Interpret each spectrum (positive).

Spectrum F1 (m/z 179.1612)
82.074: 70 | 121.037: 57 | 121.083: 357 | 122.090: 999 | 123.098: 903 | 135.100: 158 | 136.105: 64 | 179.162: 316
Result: Mass differences fit C4H8 to 123.098. Low-mass fragments fit 135.100 C6H15O3+. It comes off at 4.9 min.

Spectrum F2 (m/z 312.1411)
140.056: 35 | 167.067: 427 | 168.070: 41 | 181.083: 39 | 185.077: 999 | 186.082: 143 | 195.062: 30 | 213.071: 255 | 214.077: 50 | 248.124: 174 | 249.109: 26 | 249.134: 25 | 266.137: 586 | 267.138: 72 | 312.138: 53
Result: Mass differences fit CH2O2 to 266.137, CH2O2 + H2O to 248.124. It comes off at 5.0 min.

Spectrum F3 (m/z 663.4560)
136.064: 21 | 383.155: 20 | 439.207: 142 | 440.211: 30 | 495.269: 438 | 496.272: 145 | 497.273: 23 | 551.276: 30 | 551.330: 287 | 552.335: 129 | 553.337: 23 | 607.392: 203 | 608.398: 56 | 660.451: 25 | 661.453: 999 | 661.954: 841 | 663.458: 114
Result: Best ion formula, uncertain: C42H64O4P+. Much of the strong signal is not assigned to this ion. It comes off at 8.0 min.

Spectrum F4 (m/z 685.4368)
117.099: 20 | 355.070: 22 | 371.115: 20 | 496.271: 36 | 553.346: 26 | 609.399: 28 C36H59NaO4P+ | 685.438: 999 C42H63NaO4P+ (precursor)
Result: [M+Na]+ of C42H63O4P; best candidate, uncertain: Tris(2,4-di-tert-butylphenyl)phosphate, CC(C)(C)c1ccc(OP(=O)(Oc2ccc(C(C)(C)C)cc2C(C)(C)C)Oc2ccc(C(C)(C)C)cc2C(C)(C)C)c(C(C)(C)C)c1. Another ion of the same compound would help confirm this. It comes off at 8.0 min.

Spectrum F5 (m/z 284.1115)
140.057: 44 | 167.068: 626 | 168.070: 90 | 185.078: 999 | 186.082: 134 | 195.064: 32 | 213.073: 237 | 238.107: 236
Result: Ranked ion formulas (unconfirmed): C11H19NNaO6+, score 0.21. Mass differences fit CH2O2 to 238.107. It comes off at 4.6 min.

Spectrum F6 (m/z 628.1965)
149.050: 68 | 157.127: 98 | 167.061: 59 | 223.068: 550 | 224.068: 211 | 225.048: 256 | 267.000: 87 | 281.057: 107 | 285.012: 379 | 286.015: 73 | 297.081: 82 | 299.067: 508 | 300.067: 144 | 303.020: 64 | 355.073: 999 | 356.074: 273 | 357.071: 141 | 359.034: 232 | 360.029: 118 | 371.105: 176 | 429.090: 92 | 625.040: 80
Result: Likely siloxane background ion. It comes off at 7.8 min.

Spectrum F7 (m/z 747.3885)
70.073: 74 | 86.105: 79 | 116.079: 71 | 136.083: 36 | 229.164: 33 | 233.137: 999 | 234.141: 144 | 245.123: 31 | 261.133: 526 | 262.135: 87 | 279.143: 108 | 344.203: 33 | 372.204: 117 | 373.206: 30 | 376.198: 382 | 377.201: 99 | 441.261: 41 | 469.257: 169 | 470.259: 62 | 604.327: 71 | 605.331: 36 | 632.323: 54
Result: Unassigned. It comes off at 4.0 min.

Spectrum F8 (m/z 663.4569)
136.068: 37 | 383.144: 52 C22H24O4P+ | 439.206: 325 C26H32O4P+ | 440.209: 111 | 495.269: 999 C30H40O4P+ | 496.271: 295 | 497.279: 36 | 551.331: 659 C34H48O4P+ | 552.333: 335 | 553.340: 61 C34H50O4P+ | 607.301: 22 | 607.393: 486 C38H56O4P+ | 608.398: 222 | 609.398: 37 | 660.446: 27 | 661.454: 859 | 661.955: 684 | 663.456: 229 C42H64O4P+ (precursor)
Result: Likely Tris(2,4-di-tert-butylphenyl)phosphate, CC(C)(C)c1ccc(OP(=O)(Oc2ccc(C(C)(C)C)cc2C(C)(C)C)Oc2ccc(C(C)(C)C)cc2C(C)(C)C)c(C(C)(C)C)c1 or a close isomer (C42H63O4P, [M+H]+). Likely class: Organic phosphoric acids and derivatives. It comes off at 8.0 min.
Structure candidates for C42H63O4P [M+H]+, most likely first: Tris(2,4-di-tert-butylphenyl)phosphate, CC(C)(C)c1ccc(OP(=O)(Oc2ccc(C(C)(C)C)cc2C(C)(C)C)Oc2ccc(C(C)(C)C)cc2C(C)(C)C)c(C(C)(C)C)c1, p=0.45; tris(3,5-ditert-butylphenyl) phosphate, CC(C)(C)c1cc(OP(=O)(Oc2cc(C(C)(C)C)cc(C(C)(C)C)c2)Oc2cc(C(C)(C)C)cc(C(C)(C)C)c2)cc(C(C)(C)C)c1, p=0.07; tris(3,4-ditert-butylphenyl) phosphate, CC(C)(C)c1ccc(OP(=O)(Oc2ccc(C(C)(C)C)c(C(C)(C)C)c2)Oc2ccc(C(C)(C)C)c(C(C)(C)C)c2)cc1C(C)(C)C, p=0.04; tris(2,6-ditert-butylphenyl) phosphate, CC(C)(C)c1cccc(C(C)(C)C)c1OP(=O)(Oc1c(C(C)(C)C)cccc1C(C)(C)C)Oc1c(C(C)(C)C)cccc1C(C)(C)C, p=0.03; not listed, p=0.41

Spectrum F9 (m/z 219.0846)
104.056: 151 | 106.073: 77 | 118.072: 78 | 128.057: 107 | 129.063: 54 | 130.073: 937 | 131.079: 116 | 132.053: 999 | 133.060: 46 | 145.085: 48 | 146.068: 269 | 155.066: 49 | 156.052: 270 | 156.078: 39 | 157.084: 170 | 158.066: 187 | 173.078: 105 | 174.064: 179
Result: Mass differences fit CH3NO to 174.064, CH2O2 to 173.078. It comes off at 4.0 min.

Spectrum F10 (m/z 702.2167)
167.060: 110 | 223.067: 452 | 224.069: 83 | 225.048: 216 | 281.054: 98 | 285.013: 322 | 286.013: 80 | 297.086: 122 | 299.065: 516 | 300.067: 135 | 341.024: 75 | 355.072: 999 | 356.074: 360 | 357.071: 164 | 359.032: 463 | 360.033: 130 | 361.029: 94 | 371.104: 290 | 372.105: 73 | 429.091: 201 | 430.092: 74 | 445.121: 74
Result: Likely siloxane background ion. It comes off at 8.0 min.

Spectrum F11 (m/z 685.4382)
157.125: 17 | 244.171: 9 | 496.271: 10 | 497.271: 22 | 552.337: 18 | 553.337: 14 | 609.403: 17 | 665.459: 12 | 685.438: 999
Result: Best ion formula, uncertain: C42H63NaO4P+. Another ion of the same compound would help confirm this. It comes off at 8.2 min.

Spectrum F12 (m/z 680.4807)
115.080: 54 | 157.128: 83 | 284.815: 43 | 439.207: 205 C26H32O4P+ | 495.268: 978 C30H40O4P+ | 496.278: 222 | 497.278: 51 | 551.329: 999 C34H48O4P+ | 552.336: 432 | 607.393: 793 C38H56O4P+ | 608.398: 470 | 609.398: 106 | 663.457: 640 C42H64O4P+ | 664.462: 297 | 665.460: 51 | 677.419: 235 | 678.408: 97
Result: [M+NH4]+ of C42H63O4P, probably Tris(2,4-di-tert-butylphenyl)phosphate, CC(C)(C)c1ccc(OP(=O)(Oc2ccc(C(C)(C)C)cc2C(C)(C)C)Oc2ccc(C(C)(C)C)cc2C(C)(C)C)c(C(C)(C)C)c1. Likely class: Organic phosphoric acids and derivatives. It comes off at 8.1 min.
Structure candidates for C42H63O4P [M+NH4]+, most likely first: Tris(2,4-di-tert-butylphenyl)phosphate, CC(C)(C)c1ccc(OP(=O)(Oc2ccc(C(C)(C)C)cc2C(C)(C)C)Oc2ccc(C(C)(C)C)cc2C(C)(C)C)c(C(C)(C)C)c1, p=0.80; not listed, p=0.20

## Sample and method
Organism or sample type: Staphylococcus aureus
Acquired on: maXis
Preparation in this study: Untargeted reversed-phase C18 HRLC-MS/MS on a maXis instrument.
Method: RP-C18 untargeted LC-MS/MS, maXis
Medium: RPMI
Dataset: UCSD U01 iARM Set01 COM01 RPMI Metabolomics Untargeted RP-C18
